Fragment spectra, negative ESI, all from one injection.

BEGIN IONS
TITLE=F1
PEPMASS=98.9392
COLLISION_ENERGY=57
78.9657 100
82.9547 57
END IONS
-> Reads as inorganic or metal-containing ion. A better scan would help confirm this. tR 7.3 min.

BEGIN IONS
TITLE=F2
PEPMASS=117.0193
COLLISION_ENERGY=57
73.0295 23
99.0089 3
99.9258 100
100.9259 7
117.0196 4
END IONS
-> Ion formula C4H5O4-; adduct and structure open. The spectrum may be mixed. tR 7.3 min.

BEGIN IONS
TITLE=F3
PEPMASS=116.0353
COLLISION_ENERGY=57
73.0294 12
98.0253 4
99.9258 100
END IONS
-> Ion formula C4H6NO3-; adduct and structure open. Much of the strong signal is not assigned to this ion. The spectrum may be mixed. tR 7.3 min.

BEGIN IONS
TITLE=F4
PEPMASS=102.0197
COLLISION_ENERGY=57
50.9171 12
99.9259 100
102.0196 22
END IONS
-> Ion formula C3H4NO3-; adduct and structure open. A better scan would help confirm this. The spectrum may be mixed. tR 7.3 min.

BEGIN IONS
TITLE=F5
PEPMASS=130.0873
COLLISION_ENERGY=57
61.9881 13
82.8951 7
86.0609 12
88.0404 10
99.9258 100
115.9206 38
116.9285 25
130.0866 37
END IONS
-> Ion formula probably C6H12NO2-. A better scan would help confirm this. Much of the strong signal is not assigned to this ion. The spectrum may be mixed. tR 7.2 min.

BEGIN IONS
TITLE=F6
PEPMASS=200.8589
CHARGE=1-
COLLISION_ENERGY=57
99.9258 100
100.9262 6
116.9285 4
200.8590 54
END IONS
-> Reads as inorganic or metal-containing ion. tR 7.3 min.

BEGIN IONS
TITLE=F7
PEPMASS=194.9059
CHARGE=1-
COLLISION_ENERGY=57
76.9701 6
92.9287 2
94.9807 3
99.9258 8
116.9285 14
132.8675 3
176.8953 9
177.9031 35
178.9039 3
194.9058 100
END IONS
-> Reads as inorganic or metal-containing ion. tR 7.3 min.

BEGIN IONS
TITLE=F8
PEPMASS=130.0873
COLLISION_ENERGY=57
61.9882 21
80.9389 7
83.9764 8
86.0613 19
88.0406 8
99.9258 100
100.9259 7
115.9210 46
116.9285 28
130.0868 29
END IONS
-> Ion formula probably C6H12NO2-. Much of the strong signal is not assigned to this ion. The spectrum may be mixed. tR 7.3 min.

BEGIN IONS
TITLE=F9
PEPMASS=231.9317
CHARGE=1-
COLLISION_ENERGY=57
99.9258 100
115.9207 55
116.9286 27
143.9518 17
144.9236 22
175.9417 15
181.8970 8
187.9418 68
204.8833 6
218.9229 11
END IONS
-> Reads as inorganic or metal-containing ion. tR 7.3 min.

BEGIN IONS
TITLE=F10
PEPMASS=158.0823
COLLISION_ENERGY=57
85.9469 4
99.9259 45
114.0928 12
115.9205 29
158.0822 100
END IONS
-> Reads as inorganic or metal-containing ion. tR 7.3 min.

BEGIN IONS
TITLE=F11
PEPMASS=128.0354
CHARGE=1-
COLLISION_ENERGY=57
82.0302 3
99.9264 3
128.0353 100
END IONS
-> Ion formula C5H6NO3-; adduct and structure open. A better scan would help confirm this. tR 7.3 min.

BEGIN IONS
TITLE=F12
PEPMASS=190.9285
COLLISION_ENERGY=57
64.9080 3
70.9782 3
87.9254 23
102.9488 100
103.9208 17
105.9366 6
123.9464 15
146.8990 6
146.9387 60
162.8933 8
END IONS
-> Reads as inorganic or metal-containing ion. tR 7.3 min.

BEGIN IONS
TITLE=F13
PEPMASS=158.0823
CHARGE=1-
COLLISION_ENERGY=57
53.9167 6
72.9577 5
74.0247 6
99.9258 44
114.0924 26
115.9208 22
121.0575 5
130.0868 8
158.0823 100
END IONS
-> Reads as inorganic or metal-containing ion. tR 7.2 min.

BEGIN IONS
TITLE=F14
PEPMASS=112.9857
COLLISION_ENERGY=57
54.0460 3
68.9958 100 CF3- loss of CO2
78.8960 3
81.0235 3
97.9314 4
END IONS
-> Likely Trifluoroacetic acid, O=C(O)C(F)(F)F (C2HF3O2, [M-H]-). Class: Carboxylic acids and derivatives. tR 7.3 min.
Possible structures for C2HF3O2 [M-H]- (probability): 76% Trifluoroacetic acid, O=C(O)C(F)(F)F; 24% other

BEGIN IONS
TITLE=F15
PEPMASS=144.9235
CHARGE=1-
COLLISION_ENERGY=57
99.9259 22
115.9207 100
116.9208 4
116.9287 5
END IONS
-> Reads as inorganic or metal-containing ion. tR 7.3 min.

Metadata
Source given for the study: Eggerthella lenta
MS platform: Thermo Q Exactive HF hybrid Orbitrap
Sample: strain: c; time point: TP4; material: Bacterial culture supernatant; chromatography: HILIC; ACQUITY UPLC BEH Amide (150 x 2.1mm,1.7um); time: 56; sample: R_c_TP4i_3
Data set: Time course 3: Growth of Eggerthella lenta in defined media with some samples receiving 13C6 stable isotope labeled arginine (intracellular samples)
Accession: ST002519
